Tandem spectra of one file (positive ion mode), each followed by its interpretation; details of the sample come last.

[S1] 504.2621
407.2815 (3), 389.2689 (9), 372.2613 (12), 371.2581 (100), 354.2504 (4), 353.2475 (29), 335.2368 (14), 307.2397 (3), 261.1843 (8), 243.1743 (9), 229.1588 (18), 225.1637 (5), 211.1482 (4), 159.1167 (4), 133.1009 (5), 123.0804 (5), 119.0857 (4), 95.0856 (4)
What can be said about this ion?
Composition C24H42NO8S+; not identified further. tR 246 s.

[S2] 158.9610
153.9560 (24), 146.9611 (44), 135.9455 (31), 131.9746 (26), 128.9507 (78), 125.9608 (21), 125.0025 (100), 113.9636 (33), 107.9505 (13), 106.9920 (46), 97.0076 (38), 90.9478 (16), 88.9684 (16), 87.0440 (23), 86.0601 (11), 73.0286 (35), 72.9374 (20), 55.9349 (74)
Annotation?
Likely inorganic or metal-containing ion. tR 246 s.

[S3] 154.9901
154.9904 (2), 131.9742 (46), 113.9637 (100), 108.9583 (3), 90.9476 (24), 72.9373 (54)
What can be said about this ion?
Likely inorganic or metal-containing ion. tR 247 s.

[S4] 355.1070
323.0807 (9, C13H15N4O4S+ loss of CH4O), 305.0691 (100, C13H13N4O3S+ loss of CH6O2), 260.1217 (9), 259.1182 (99, C13H15N4O2+ loss of CH4O3S), 257.1036 (16, C13H13N4O2+ loss of CH6O3S), 244.0948 (19, C12H12N4O2+•), 243.0878 (15, C12H11N4O2+), 213.1635 (12), 167.1064 (20, C10H15O2+), 159.1162 (15, C12H15+), 147.1170 (10, C11H15+), 145.1012 (10, C11H13+), 133.1013 (9, C10H13+), 121.1011 (10, C9H13+), 107.0857 (18, C8H11+), 105.0698 (9, C8H9+), 95.0853 (8, C7H11+), 81.0701 (14, C6H9+)
What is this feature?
Ion C14H19N4O5S+, likely [M+H]+ of C14H18N4O5S; structure open. tR 247 s.

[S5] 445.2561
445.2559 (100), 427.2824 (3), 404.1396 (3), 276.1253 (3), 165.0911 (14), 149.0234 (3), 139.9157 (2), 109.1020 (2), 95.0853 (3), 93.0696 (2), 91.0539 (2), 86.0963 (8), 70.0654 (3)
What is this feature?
By mass alone: 95.0853 C7H11+, 93.0696 C7H9+, 91.0539 C7H7+, 86.0963 C5H12N+, 70.0654 C4H8N+. tR 248 s.

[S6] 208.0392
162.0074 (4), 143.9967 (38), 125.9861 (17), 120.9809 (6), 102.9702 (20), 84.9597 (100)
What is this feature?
Probably not a sample metabolite as such: calcium adduct ion, CaC7H10N3O2+. tR 248 s.

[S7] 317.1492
299.2351 (21), 299.2031 (3), 299.1254 (10), 286.1260 (10), 285.1227 (100, C16H17N2O3+ loss of CH4O), 281.2261 (14), 258.1302 (9), 257.1280 (80, C15H17N2O2+ loss of C2H4O2), 243.1114 (17), 229.1336 (20, C14H17N2O+ loss of C3H4O3), 215.1463 (2), 187.1481 (3), 173.1322 (3), 147.1169 (2), 107.0854 (2), 95.0858 (4), 79.0546 (3)
Annotation?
Ion C17H21N2O4+, likely [M+H]+ of C17H20N2O4; structure open. tR 249 s.

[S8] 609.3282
484.2432 (2), 317.1493 (3), 304.1725 (3), 303.1695 (42, C17H23N2O3+), 182.0811 (2), 181.1053 (5), 180.1018 (100, C10H14NO2+), 164.0707 (2), 124.0757 (11, C7H10NO+)
What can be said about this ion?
Tentative composition C33H45N4O7+. Class: Tetrapyrroles and derivatives. tR 251 s.

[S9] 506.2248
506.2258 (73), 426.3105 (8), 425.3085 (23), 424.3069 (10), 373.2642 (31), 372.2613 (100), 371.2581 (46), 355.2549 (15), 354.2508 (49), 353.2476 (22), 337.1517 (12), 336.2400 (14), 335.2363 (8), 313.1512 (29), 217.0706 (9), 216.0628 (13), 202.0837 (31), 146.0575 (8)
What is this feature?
Ion C26H33N3NaO6+, likely [M+Na]+ of C26H33N3O6; structure open. tR 252 s.

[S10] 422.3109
369.2653 (8), 351.2534 (17, C21H35O4+ loss of H9NO3), 277.2157 (16, C18H29O2+), 269.1743 (46), 229.1434 (100, C12H21O4+), 179.1431 (7, C12H19O+), 177.1273 (11, C12H17O+), 173.1173 (30, C9H17O3+), 159.1169 (12, C12H15+), 155.1066 (14, C9H15O2+), 149.1324 (13, C11H17+), 109.1012 (29, C8H13+), 107.0855 (8, C8H11+), 99.0804 (7, C6H11O+), 95.0855 (9, C7H11+), 93.0698 (11, C7H9+), 81.0700 (15, C6H9+), 67.0545 (19, C5H7+)
Identity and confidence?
Probably MG 18:1;O3, C21H40O7, as [M+NH4]+. tR 253 s.

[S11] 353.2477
353.2481 (100, C24H33O2+ (precursor)), 336.2498 (7), 335.2368 (28, C24H31O+ loss of H2O), 294.2421 (59), 277.2164 (11, C18H29O2+ loss of C6H4), 276.2314 (12), 253.1592 (7, C18H21O+), 211.1483 (10, C16H19+), 185.1327 (7, C14H17+), 157.1016 (8, C12H13+), 133.1013 (7, C10H13+), 125.0960 (8, C8H13O+), 119.0856 (8, C9H11+), 109.1010 (7, C8H13+), 107.0854 (9, C8H11+), 95.0857 (10, C7H11+), 93.0699 (8, C7H9+), 81.0700 (8, C6H9+)
Which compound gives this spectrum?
Tentative composition C24H33O2+. This scan alone may not settle the call. tR 254 s.

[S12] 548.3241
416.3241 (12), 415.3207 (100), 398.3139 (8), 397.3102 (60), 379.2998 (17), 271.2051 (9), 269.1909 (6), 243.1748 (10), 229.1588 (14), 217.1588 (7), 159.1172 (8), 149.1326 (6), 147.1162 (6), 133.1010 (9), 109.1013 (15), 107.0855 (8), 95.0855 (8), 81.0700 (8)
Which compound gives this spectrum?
Ion C27H50NO8S+, likely [M+NH4]+ of C27H46O8S; structure open. tR 255 s.

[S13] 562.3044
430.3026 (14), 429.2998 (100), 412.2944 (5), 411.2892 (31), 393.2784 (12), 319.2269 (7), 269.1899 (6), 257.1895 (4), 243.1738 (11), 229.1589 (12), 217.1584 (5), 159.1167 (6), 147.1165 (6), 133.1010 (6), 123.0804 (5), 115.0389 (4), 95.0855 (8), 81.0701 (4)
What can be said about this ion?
Ion C27H48NO9S+, likely [M+NH4]+ of C27H44O9S; structure open. tR 255 s.

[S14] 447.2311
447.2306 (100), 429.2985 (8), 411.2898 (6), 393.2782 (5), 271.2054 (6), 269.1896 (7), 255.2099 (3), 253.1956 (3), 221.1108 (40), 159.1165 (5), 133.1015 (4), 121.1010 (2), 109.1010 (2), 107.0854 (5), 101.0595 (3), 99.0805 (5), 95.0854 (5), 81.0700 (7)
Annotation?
By mass alone: 159.1165 C12H15+, 133.1015 C10H13+, 121.1010 C9H13+, 109.1010 C8H13+, 107.0854 C8H11+, 101.0595 C5H9O2+, 99.0805 C6H11O+, 95.0854 C7H11+, 81.0700 C6H9+. Formula candidates: C24H35N2O4S+, score 0.43. tR 255 s.

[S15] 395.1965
395.1963 (44, C23H27N2O4+ (precursor)), 273.1305 (4), 272.1271 (62, C16H18NO3+), 271.1198 (100, C16H17NO3+•), 270.1123 (5, C16H16NO3+), 254.1172 (3), 226.1225 (7, C15H16NO+), 212.1070 (6, C14H14NO+), 198.0916 (4, C13H12NO+), 124.0757 (15, C7H10NO+), 120.0808 (5, C8H10N+)
Which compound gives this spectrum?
Tentative composition C23H27N2O4+. tR 257 s.

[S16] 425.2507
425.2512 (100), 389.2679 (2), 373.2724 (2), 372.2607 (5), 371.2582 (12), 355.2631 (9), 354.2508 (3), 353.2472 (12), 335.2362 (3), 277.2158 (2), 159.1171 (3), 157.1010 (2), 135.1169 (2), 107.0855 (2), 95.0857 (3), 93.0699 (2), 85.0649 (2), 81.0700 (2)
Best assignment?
Composition C21H38NaO7+; not identified further. This ion alone may not settle the call. tR 257 s.

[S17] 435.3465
417.3353 (40, C27H45O3+ loss of H2O), 381.3155 (36, C27H41O+ loss of 3 H2O), 311.1380 (100), 271.2055 (21), 255.2107 (19), 253.1948 (27), 189.1121 (18, C9H17O4+), 182.0813 (22), 159.1167 (18, C12H15+), 130.0655 (36), 125.0960 (74, C8H13O+), 121.1014 (18, C9H13+), 109.1013 (22, C8H13+), 99.0805 (31, C6H11O+), 95.0855 (21, C7H11+), 93.0700 (17, C7H9+), 85.0648 (30, C5H9O+), 81.0699 (40, C6H9+)
What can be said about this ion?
Composition C27H47O4+; not identified further. tR 258 s.

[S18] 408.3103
373.2737 (26, C24H37O3+ loss of H2O + NH3), 356.2666 (11), 355.2631 (100, C24H35O2+ loss of 2 H2O + NH3), 337.2519 (5, C24H33O+ loss of H9NO3), 313.2152 (4, C21H29O2+ loss of C3H13NO2), 245.1533 (4), 241.1948 (5), 227.1789 (4), 213.1637 (9, C16H21+), 199.1479 (4, C15H19+), 159.1168 (7, C12H15+), 145.1010 (5, C11H13+), 133.1011 (4), 119.0855 (4), 107.0854 (5, C8H11+), 105.0698 (4, C8H9+), 95.0855 (4, C7H11+), 81.0700 (4, C6H9+)
Best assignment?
Tentatively 7alpha-hydroxy-3-oxo-5beta-cholan-24-oate, CC(CCC(=O)O)C1CCC2C3C(O)CC4CC(=O)CCC4(C)C3CCC12C or a related isomer (C24H38O4, [M+NH4]+). tR 260 s.
Chance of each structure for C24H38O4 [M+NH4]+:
  Apocholic acid, CC(CCC(=O)O)C1CCC2=C3CCC4CC(O)CCC4(C)C3CC(O)C21C 30%
  7alpha-hydroxy-3-oxo-5beta-cholan-24-oate, CC(CCC(=O)O)C1CCC2C3C(O)CC4CC(=O)CCC4(C)C3CCC12C 12%
  something else 58%

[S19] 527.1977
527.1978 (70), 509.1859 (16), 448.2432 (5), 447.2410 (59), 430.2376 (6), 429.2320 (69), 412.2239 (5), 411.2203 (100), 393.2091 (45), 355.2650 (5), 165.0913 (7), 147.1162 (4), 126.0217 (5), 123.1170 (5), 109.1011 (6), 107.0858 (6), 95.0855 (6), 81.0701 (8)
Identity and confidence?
Precursor loses H2O to 509.1859, SO3 to 447.2410. By mass alone: 165.0913 C10H13O2+, 123.1170 C9H15+, 109.1011 C8H13+, 107.0858 C8H11+, 95.0855 C7H11+, 81.0701 C6H9+. Formula candidates: C25H36ClN2O6S+, score 0.09. tR 261 s.

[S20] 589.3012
589.3003 (30, C33H41N4O6+ (precursor)), 466.2313 (15), 465.2244 (57, C26H31N3O5+•), 464.2176 (100, C26H30N3O5+), 447.2164 (6, C28H31O5+), 421.2357 (18), 406.2128 (22, C24H28N3O3+), 405.2052 (10, C26H29O4+), 392.1976 (17, C23H26N3O3+), 349.2122 (3), 348.2077 (42, C22H26N3O+), 347.1946 (3), 346.1912 (47, C22H24N3O+), 333.1824 (23, C21H23N3O+•), 301.1537 (9, C17H21N2O3+), 299.1385 (14, C17H19N2O3+), 297.1224 (3), 142.9384 (3)
Best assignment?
Ion C33H41N4O6+, likely [M+H]+ of C33H40N4O6; structure open. tR 262 s.
Chance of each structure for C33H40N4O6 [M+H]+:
  CC=C1C(=CC2=NC(=Cc3[nH]c(CC4NC(=O)C(CC)=C4C)c(C)c3CCC(=O)O)C(CCC(=O)O)=C2C)NC(=O)C1C (in silico) 10%
  something else 90%

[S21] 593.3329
593.3330 (18, C33H45N4O6+ (precursor)), 478.2585 (6, C29H36NO5+), 469.2587 (6, C28H37O6+), 468.2457 (13), 467.2356 (5), 460.2504 (4), 345.1747 (9), 344.1725 (100, C19H24N2O4+•), 343.1651 (41, C19H23N2O4+), 335.2353 (7), 300.1416 (4), 299.1390 (2), 285.1589 (6, C17H21N2O2+), 271.1442 (4), 126.0219 (6)
Best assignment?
Ion C33H45N4O6+, likely [M+H]+ of C33H44N4O6; structure open. Class: Tetrapyrroles and derivatives. tR 262 s.
Chance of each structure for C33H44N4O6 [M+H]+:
  CCC1=C(C)C(Cc2[nH]c(C=C3N=C(CC4NC(=O)C(C)C4CC)C(C)=C3CCC(=O)O)c(CCC(=O)O)c2C)NC1=O (in silico) 16%
  something else 84%

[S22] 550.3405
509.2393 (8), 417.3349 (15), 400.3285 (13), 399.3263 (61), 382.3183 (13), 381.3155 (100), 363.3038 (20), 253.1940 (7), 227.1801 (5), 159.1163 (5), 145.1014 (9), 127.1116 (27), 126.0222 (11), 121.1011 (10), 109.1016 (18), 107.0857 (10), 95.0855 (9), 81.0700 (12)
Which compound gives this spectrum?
Ion C27H52NO8S+, likely [M+NH4]+ of C27H48O8S; structure open. tR 264 s.

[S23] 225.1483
194.1064 (52), 193.1221 (69, C12H17O2+ loss of CH4O), 185.1011 (98), 176.0957 (59), 175.1113 (30, C12H15O+ loss of CH6O2), 162.0072 (56), 157.1008 (22, C12H13+ loss of CH8O3), 147.1169 (21, C11H15+ loss of C2H6O3), 143.9966 (21), 119.0855 (20, C9H11+), 95.0490 (44, C6H7O+), 93.0700 (21, C7H9+), 91.0542 (24, C7H7+), 84.9597 (32), 83.0856 (54, C6H11+), 83.0494 (21, C5H7O+), 81.0700 (35, C6H9+), 81.0336 (100, C5H5O+)
What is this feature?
Tentatively methyl 8-(furan-2-yl)octanoate, COC(=O)CCCCCCCc1ccco1 (C13H20O3, [M+H]+). tR 266 s.
Chance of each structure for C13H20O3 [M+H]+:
  methyl 8-(furan-2-yl)octanoate, COC(=O)CCCCCCCc1ccco1 51%
  something else 49%

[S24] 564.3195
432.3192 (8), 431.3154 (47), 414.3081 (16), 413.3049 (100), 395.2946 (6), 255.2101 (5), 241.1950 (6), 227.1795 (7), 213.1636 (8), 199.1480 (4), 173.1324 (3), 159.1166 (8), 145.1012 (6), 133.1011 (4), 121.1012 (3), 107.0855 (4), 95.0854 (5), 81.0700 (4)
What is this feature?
Ion C27H50NO9S+, likely [M+NH4]+ of C27H46O9S; structure open. tR 266 s.

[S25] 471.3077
471.3081 (100, C27H44NaO5+ (precursor)), 417.3362 (8), 400.3293 (7), 399.3257 (17), 382.3185 (8), 381.3151 (15), 213.1629 (2, C16H21+), 159.1169 (3, C12H15+), 145.1011 (6, C11H13+), 140.0683 (27), 135.1164 (2, C10H15+), 133.1010 (2, C10H13+), 121.1011 (3, C9H13+), 119.0856 (2, C9H11+), 109.1011 (7, C8H13+), 107.0853 (2, C8H11+), 95.0856 (3, C7H11+), 81.0698 (4, C6H9+)
Which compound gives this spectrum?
Tentative composition C27H44NaO5+. tR 268 s.
Chance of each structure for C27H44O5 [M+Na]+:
  CC(=CCCC(C)C1CCC2C3C(O)CC4CC(O)CCC4(C)C3CC(O)C12C)C(=O)O 15%
  2-Deoxyecdysone, CC(C(O)CCC(C)(C)O)C1CCC2(O)C3=CC(=O)C4CC(O)CCC4(C)C3CCC12C 6%
  something else 79%

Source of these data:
Organism or sample type: Mus musculus
Instrument: Q Exactive
Preparation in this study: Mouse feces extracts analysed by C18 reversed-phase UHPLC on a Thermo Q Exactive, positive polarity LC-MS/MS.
Study design: Fecal metabolomics of mice on different diets (high-fat, low-fat, normal chow) comparing wild type with Fpr1 knockout mice, plus ob/ob mice. The study asks how Fpr1 loss and diet shape the gut metabolome in type 2 diabetes models.
This injection: material: feces; medium: high-fat diet
Title: SEED - Fpr1
Keywords: Type 2 Diabetes, High Fat Diet, Metabolomics, Fpr1
